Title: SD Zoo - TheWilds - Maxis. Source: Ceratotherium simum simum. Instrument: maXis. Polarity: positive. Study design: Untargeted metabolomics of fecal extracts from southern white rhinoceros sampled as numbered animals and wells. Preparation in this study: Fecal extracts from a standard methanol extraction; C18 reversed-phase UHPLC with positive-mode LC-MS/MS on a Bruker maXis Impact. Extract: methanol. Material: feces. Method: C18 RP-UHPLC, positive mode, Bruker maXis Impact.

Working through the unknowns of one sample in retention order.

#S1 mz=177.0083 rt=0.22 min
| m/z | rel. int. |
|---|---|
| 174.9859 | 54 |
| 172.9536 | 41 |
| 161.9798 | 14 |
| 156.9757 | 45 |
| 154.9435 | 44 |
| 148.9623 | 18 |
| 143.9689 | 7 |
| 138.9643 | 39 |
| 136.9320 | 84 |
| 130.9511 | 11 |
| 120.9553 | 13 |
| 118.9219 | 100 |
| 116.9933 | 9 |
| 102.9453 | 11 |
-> Reads as inorganic or metal-containing ion. Confidence 0.80.

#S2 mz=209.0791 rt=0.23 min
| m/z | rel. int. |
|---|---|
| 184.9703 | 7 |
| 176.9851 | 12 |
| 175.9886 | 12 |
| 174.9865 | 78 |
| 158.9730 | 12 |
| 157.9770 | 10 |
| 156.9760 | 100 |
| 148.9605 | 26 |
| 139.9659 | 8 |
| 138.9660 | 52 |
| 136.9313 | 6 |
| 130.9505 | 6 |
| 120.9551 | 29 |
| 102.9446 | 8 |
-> Reads as inorganic or metal-containing ion. Confidence 0.80.

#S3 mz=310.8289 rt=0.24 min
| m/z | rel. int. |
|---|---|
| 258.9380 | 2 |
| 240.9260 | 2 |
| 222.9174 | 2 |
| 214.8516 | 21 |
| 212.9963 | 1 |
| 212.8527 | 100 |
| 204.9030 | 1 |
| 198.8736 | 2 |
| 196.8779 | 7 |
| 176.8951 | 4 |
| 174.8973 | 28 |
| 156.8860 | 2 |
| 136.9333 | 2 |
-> Reads as inorganic or metal-containing ion. Confidence 0.80.

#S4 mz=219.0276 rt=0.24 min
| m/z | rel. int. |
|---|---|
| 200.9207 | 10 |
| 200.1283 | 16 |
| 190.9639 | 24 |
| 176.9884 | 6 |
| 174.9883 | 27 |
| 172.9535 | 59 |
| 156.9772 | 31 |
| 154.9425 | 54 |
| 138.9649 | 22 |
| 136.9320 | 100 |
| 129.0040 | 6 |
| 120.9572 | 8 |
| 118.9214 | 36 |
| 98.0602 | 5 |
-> Reads as inorganic or metal-containing ion. Confidence 0.80.

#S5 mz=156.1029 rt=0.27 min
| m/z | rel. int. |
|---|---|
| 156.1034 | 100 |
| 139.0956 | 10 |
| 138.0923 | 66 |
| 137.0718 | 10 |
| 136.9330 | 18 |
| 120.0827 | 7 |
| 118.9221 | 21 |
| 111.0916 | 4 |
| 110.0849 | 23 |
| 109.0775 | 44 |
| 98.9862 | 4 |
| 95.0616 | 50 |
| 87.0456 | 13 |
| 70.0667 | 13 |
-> Likely formula C8H13NO2 ([M+H]+, ion C8H14NO2+).

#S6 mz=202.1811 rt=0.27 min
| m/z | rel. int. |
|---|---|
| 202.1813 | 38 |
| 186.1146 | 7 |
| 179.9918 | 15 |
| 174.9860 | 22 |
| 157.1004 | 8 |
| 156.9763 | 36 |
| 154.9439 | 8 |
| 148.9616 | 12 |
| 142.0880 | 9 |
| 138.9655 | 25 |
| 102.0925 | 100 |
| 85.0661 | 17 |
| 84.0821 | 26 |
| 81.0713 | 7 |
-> [M+H]+ of C11H23NO2; best candidate, uncertain: 4-Hydroxy-1-(2-hydroxyethyl)-2,2,6,6-tetramethylpiperidine, CC1(C)CC(O)CC(C)(C)N1CCO. Confidence 0.50.
Peaks:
- m/z 202.1813 precursor
- m/z 102.0925 C5H12NO+
- m/z 85.0661 C5H9O+
- m/z 84.0821 C5H10N+
- m/z 81.0713 C6H9+
Ranked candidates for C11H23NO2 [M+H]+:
- 4-Hydroxy-1-(2-hydroxyethyl)-2,2,6,6-tetramethylpiperidine, CC1(C)CC(O)CC(C)(C)N1CCO (50%)
- 1-(2-hydroxyethyl)-2,2,5,5-tetramethylpiperidin-4-ol, CC1(C)CN(CCO)C(C)(C)CC1O (3%)
- other (47%)

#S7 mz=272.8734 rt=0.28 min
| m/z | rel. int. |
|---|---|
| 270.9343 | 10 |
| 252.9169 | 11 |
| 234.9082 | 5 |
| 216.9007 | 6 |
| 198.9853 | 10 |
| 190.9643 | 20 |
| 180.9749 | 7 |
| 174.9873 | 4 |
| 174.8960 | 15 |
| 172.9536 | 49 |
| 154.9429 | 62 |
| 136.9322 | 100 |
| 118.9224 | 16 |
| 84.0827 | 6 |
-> Reads as inorganic or metal-containing ion. Confidence 0.80.

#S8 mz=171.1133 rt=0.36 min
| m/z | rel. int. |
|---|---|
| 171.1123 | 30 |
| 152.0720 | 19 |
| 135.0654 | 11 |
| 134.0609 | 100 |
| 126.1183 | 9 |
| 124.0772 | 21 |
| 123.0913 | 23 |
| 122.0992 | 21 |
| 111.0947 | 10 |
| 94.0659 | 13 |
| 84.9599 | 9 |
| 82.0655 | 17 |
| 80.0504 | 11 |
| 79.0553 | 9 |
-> Tentative composition C8H15N2O2+. Some main peaks are unassigned, so the spectrum may be mixed.

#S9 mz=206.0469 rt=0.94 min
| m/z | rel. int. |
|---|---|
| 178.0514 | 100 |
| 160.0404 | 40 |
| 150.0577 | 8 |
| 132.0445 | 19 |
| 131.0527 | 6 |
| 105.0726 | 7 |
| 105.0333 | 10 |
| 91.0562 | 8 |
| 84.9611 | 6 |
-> [M+H]+ of C10H7NO4; best candidate, uncertain: xanthurenic acid, O=C(O)c1cc(O)c2cccc(O)c2n1. Confidence 0.66.
Peaks:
- m/z 178.0514 C9H8NO3+ (loss of CO)
- m/z 160.0404 C9H6NO2+ (loss of CH2O2)
- m/z 132.0445 C8H6NO+ (loss of C2H2O3)
- m/z 105.0333 C7H5O+
- m/z 91.0562 C7H7+
Ranked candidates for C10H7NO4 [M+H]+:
- xanthurenic acid, O=C(O)c1cc(O)c2cccc(O)c2n1 (66%)
- 6-hydroxykynurenic acid, O=C(O)c1cc(=O)c2cc(O)ccc2[nH]1 (4%)
- other (30%)

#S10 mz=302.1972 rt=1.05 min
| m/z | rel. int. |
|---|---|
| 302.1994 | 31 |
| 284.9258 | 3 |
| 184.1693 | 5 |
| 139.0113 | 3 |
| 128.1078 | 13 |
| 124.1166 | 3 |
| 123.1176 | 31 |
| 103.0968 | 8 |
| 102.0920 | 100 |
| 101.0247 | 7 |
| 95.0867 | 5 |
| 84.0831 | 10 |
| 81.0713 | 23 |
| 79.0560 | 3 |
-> [M+H]+ of C15H27NO5; best candidate, uncertain: CC1(C)CC(OC(=O)CCC(=O)O)CC(C)(C)N1CCO. Confidence 0.65.
Peaks:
- m/z 302.1994 precursor
- m/z 128.1078 C7H14NO+
- m/z 123.1176 C9H15+
- m/z 102.0920 C5H12NO+
- m/z 101.0247 C4H5O3+
- m/z 95.0867 C7H11+
- m/z 81.0713 C6H9+
Ranked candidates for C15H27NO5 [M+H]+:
- CC1(C)CC(OC(=O)CCC(=O)O)CC(C)(C)N1CCO (65%)
- CC1(C)CC(O)CC(C)(C)N1CCOC(=O)CCC(=O)O (5%)
- CCON1C(C)(C)CC(OC(=O)CCC(=O)O)CC1(C)C (4%)
- CC(O)N1C(C)(C)CC(OC(=O)CCC(=O)O)CC1(C)C (3%)
- other (23%)

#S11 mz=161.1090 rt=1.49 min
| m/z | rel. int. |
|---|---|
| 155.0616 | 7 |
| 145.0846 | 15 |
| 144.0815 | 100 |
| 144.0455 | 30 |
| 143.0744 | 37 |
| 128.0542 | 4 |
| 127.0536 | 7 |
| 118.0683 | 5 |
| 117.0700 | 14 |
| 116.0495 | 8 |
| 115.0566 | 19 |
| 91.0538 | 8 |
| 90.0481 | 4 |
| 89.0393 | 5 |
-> [M+H]+ of C10H12N2, probably Tryptamine, NCCc1c[nH]c2ccccc12. Confidence 0.81.
Peaks:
- m/z 144.0815 C10H10N+ (loss of NH3)
- m/z 117.0700 C9H9+ (loss of CH4N2)
- m/z 116.0495 C8H6N+ (loss of C2H7N)
- m/z 91.0538 C7H7+ (loss of C3H6N2)
- m/z 89.0393 C7H5+ (loss of C3H8N2)
Ranked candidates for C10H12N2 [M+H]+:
- Tryptamine, NCCc1c[nH]c2ccccc12 (81%)
- other (19%)

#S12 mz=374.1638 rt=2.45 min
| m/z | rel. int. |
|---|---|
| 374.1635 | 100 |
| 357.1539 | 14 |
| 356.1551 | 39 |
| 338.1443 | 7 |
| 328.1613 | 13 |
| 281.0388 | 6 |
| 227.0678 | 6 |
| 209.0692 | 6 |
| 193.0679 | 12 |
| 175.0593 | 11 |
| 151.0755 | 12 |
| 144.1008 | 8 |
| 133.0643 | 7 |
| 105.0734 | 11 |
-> Tentative composition C17H28NO6S+. Confidence 0.80.
Peaks:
- m/z 374.1635 precursor
- m/z 356.1551 C17H26NO5S+ (loss of H2O)
- m/z 338.1443 C17H24NO4S+ (loss of 2 H2O)
- m/z 328.1613 C16H26NO4S+ (loss of CH2O2)
- m/z 175.0593 C11H11S+
- m/z 151.0755 C9H11O2+
- m/z 105.0734 C5H13S+

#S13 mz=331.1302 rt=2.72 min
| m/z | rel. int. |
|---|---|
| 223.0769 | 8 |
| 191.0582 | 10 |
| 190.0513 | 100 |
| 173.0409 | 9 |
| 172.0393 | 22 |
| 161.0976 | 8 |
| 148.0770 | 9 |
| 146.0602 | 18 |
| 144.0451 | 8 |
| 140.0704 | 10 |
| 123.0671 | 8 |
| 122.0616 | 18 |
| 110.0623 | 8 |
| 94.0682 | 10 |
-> Tentative composition C17H19N2O5+. Confidence 0.51.
Peaks:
- m/z 223.0769 C15H11O2+
- m/z 190.0513 C10H8NO3+
- m/z 172.0393 C10H6NO2+
- m/z 161.0976 C11H13O+
- m/z 148.0770 C9H10NO+
- m/z 146.0602 C9H8NO+
- m/z 144.0451 C9H6NO+
- m/z 140.0704 C7H10NO2+
- m/z 122.0616 C7H8NO+

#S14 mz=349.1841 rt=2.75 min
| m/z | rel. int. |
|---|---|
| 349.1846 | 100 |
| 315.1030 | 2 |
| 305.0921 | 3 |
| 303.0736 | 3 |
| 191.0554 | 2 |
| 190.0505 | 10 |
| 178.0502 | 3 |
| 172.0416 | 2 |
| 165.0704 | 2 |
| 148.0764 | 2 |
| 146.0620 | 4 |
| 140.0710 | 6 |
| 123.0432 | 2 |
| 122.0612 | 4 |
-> Tentative composition C14H30NaO8+. Another ion of the same compound would help confirm this.

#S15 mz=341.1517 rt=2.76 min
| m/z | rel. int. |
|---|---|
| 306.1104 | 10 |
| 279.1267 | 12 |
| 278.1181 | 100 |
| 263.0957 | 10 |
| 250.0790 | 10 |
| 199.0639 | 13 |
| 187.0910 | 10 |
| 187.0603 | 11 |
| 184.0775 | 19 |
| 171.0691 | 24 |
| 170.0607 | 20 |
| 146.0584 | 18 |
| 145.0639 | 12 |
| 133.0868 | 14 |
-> Tentative composition C19H21N2O4+. Confidence 0.77.
Peaks:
- m/z 278.1181 C18H16NO2+ (loss of CH5NO2)
- m/z 184.0775 C12H10NO+
- m/z 170.0607 C11H8NO+

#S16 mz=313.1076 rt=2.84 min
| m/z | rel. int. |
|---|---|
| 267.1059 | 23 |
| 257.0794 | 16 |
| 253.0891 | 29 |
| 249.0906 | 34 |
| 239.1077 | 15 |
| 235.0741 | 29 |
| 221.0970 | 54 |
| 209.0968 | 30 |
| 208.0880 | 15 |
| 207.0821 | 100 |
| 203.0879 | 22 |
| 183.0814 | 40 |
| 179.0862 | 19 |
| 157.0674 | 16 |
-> Likely formula C18H16O5 ([M+H]+, ion C18H17O5+). Confidence 0.85.
Peaks:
- m/z 253.0891 C16H13O3+ (loss of C2H4O2)
- m/z 239.1077 C16H15O2+ (loss of C2H2O3)
- m/z 221.0970 C16H13O+ (loss of C2H4O4)
- m/z 209.0968 C15H13O+
- m/z 207.0821 C15H11O+
- m/z 203.0879 C16H11+
- m/z 183.0814 C13H11O+
- m/z 179.0862 C14H11+

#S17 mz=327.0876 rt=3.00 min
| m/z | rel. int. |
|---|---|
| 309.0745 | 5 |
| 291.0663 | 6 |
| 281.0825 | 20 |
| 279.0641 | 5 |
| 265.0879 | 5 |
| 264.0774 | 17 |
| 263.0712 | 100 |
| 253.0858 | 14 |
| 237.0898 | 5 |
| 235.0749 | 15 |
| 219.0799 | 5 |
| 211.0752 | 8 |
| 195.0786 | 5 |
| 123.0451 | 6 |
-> Likely formula C18H14O6 ([M+H]+, ion C18H15O6+). A better scan would help confirm this. Confidence 0.77.
Peaks:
- m/z 291.0663 C18H11O4+ (loss of 2 H2O)
- m/z 281.0825 C17H13O4+ (loss of CH2O2)
- m/z 265.0879 C17H13O3+ (loss of CH2O3)
- m/z 263.0712 C17H11O3+ (loss of CH2O2 + H2O)
Ranked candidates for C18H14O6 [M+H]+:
- Fluostatin B, CC1C(=O)c2cc(O)c3c(c2C(O)C1O)C(=O)c1cccc(O)c1-3 (19%)
- Cc1cc(C2CC(O)C(=O)O2)c2c(=O)c3c(O)cccc3oc2c1 (3%)
- other (78%)

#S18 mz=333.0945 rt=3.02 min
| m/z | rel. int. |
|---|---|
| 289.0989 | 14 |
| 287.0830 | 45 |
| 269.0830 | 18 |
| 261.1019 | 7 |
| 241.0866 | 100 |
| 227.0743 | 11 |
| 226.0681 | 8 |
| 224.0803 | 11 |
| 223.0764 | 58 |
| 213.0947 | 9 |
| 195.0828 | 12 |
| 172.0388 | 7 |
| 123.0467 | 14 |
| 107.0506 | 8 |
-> Reads as metal adduct ion. Confidence 0.54.

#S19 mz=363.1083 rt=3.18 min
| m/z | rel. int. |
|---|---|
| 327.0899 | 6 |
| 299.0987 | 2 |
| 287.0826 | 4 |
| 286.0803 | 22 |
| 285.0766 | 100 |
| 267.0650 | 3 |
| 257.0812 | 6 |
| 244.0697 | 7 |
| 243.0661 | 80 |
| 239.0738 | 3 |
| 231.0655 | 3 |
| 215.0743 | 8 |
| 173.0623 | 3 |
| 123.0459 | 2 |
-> Likely formula C18H18O8 ([M+H]+, ion C18H19O8+). Confidence 0.85.
Peaks:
- m/z 327.0899 C18H15O6+ (loss of 2 H2O)
- m/z 285.0766 C16H13O5+ (loss of C2H6O3)
- m/z 257.0812 C15H13O4+
- m/z 243.0661 C14H11O4+

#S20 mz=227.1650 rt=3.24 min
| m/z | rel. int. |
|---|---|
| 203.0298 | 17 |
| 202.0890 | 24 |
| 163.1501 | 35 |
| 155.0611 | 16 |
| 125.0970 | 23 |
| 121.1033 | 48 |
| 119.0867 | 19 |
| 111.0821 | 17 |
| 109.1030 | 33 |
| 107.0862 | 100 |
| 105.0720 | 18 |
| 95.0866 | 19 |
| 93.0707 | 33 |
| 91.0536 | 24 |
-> Likely formula C13H22O3 ([M+H]+, ion C13H23O3+). Confidence 0.74.
Peaks:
- m/z 163.1501 C12H19+ (loss of CH2O2 + H2O)
- m/z 125.0970 C8H13O+
- m/z 121.1033 C9H13+
- m/z 119.0867 C9H11+
- m/z 111.0821 C7H11O+
- m/z 109.1030 C8H13+
- m/z 107.0862 C8H11+
- m/z 105.0720 C8H9+
- m/z 95.0866 C7H11+
- m/z 93.0707 C7H9+

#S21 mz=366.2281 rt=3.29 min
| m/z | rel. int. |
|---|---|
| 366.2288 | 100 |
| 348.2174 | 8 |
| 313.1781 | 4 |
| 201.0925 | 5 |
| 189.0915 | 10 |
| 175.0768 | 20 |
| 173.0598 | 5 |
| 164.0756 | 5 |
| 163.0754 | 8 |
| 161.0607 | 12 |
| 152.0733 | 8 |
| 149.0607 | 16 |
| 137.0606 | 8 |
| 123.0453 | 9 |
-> Likely formula C20H31NO5 ([M+H]+, ion C20H32NO5+). Confidence 0.79.
Peaks:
- m/z 366.2288 precursor
- m/z 348.2174 C20H30NO4+ (loss of H2O)
- m/z 201.0925 C13H13O2+
- m/z 189.0915 C12H13O2+
- m/z 175.0768 C11H11O2+
- m/z 173.0598 C11H9O2+
- m/z 163.0754 C10H11O2+
- m/z 161.0607 C10H9O2+
- m/z 149.0607 C9H9O2+
- m/z 137.0606 C8H9O2+

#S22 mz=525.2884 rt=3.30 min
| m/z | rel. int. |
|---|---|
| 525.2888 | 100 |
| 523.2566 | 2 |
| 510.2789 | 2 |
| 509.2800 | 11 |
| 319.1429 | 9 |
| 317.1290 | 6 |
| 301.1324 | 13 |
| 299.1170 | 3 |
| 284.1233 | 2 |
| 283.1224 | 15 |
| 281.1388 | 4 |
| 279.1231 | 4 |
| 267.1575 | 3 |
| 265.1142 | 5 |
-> Tentative composition C22H46NaO12+. Another ion of the same compound would help confirm this.

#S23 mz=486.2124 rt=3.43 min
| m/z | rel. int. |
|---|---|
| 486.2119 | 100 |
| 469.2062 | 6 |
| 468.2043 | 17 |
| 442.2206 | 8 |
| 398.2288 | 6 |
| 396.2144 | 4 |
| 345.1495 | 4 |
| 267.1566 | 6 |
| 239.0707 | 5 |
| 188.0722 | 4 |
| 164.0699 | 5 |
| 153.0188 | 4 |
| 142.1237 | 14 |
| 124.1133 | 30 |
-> Losses from the precursor: H2O to 468.2043. Low-mass fragments fit 124.1133 C8H14N+. No formula scored well. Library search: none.

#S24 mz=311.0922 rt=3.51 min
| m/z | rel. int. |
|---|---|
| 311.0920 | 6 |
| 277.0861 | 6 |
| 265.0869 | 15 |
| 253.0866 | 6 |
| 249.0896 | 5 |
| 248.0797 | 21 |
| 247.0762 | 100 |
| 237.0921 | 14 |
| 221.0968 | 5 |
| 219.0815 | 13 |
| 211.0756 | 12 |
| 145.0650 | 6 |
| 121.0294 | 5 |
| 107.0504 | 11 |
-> Likely formula C18H14O5 ([M+H]+, ion C18H15O5+). Confidence 0.88.
Peaks:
- m/z 311.0920 precursor
- m/z 265.0869 C17H13O3+ (loss of CH2O2)
- m/z 253.0866 C16H13O3+ (loss of C2H2O2)
- m/z 247.0762 C17H11O2+ (loss of CH2O2 + H2O)
- m/z 237.0921 C16H13O2+ (loss of C2H2O3)
- m/z 221.0968 C16H13O+ (loss of C2H2O4)
- m/z 219.0815 C16H11O+ (loss of C2H4O4)
- m/z 211.0756 C14H11O2+
- m/z 145.0650 C10H9O+
- m/z 121.0294 C7H5O2+
- m/z 107.0504 C7H7O+

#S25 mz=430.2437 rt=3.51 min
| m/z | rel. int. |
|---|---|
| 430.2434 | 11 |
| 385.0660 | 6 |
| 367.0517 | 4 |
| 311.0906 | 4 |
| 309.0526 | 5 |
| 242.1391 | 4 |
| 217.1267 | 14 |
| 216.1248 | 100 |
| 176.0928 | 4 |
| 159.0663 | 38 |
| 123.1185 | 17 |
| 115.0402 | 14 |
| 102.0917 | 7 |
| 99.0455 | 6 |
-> [M+H]+ of C21H35NO8, probably COC(=O)CCC(=O)OCCN1C(C)(C)CC(OC(=O)CCC(=O)OC)CC1(C)C. Confidence 0.75.
Peaks:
- m/z 430.2434 precursor
- m/z 216.1248 C10H18NO4+
- m/z 176.0928 C7H14NO4+
- m/z 159.0663 C7H11O4+ (*CCOC(=O)CCC(=O)OC)
- m/z 123.1185 C9H15+
- m/z 115.0402 C5H7O3+ (*C(=O)CCC(=O)OC)
- m/z 102.0917 C5H12NO+
- m/z 99.0455 C5H7O2+
Ranked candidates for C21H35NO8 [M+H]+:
- COC(=O)CCC(=O)OCCN1C(C)(C)CC(OC(=O)CCC(=O)OC)CC1(C)C (75%)
- other (25%)

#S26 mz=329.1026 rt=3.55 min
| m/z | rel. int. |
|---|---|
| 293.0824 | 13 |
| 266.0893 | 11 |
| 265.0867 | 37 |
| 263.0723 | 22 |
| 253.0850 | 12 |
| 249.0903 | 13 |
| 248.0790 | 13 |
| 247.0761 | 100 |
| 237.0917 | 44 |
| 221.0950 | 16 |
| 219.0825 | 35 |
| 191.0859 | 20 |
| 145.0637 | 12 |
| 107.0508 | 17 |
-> Likely formula C18H16O6 ([M+H]+, ion C18H17O6+). Confidence 0.90.
Peaks:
- m/z 293.0824 C18H13O4+ (loss of 2 H2O)
- m/z 265.0867 C17H13O3+ (loss of CH2O2 + H2O)
- m/z 263.0723 C17H11O3+ (loss of CH6O3)
- m/z 247.0761 C17H11O2+ (loss of CH6O4)
- m/z 237.0917 C16H13O2+ (loss of C2H4O4)
- m/z 219.0825 C16H11O+
- m/z 191.0859 C15H11+
- m/z 107.0508 C7H7O+

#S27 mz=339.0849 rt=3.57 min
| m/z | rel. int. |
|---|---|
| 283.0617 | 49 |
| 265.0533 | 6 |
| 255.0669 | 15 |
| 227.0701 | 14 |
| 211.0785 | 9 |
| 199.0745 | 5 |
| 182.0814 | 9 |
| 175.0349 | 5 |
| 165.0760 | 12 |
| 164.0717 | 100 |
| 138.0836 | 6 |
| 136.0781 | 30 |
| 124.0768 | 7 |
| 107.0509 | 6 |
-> Ion formula C17H16NaO6+; adduct and structure open. Another ion of the same compound would help confirm this. Some main peaks are unassigned, so the spectrum may be mixed.

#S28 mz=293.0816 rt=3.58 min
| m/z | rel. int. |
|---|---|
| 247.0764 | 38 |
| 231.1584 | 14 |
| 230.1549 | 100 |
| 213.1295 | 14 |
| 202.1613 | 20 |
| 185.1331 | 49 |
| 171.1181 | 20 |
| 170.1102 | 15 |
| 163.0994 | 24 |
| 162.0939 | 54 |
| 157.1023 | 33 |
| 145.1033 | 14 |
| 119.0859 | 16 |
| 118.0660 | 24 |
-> Ion formula C18H13O4+; adduct and structure open. A better scan would help confirm this.

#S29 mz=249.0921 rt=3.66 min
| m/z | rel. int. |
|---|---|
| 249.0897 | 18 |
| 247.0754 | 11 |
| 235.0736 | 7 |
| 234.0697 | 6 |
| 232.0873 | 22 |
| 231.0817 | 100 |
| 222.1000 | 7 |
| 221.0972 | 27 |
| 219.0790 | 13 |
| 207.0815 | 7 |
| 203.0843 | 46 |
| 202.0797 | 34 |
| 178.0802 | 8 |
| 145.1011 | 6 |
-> Likely formula C17H12O2 ([M+H]+, ion C17H13O2+). Confidence 0.84.
Peaks:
- m/z 231.0817 C17H11O+ (loss of H2O)
- m/z 221.0972 C16H13O+ (loss of CO)
- m/z 207.0815 C15H11O+ (loss of C2H2O)
Ranked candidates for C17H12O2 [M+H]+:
- 3,3'-spirobi[indene]-4,4'-diol, Oc1cccc2c1C1(C=C2)C=Cc2cccc(O)c21 (8%)
- 10,12-dihydrobenzo[b]xanthen-9-one, O=C1C=Cc2cc3c(cc2C1)Cc1ccccc1O3 (6%)
- other (86%)
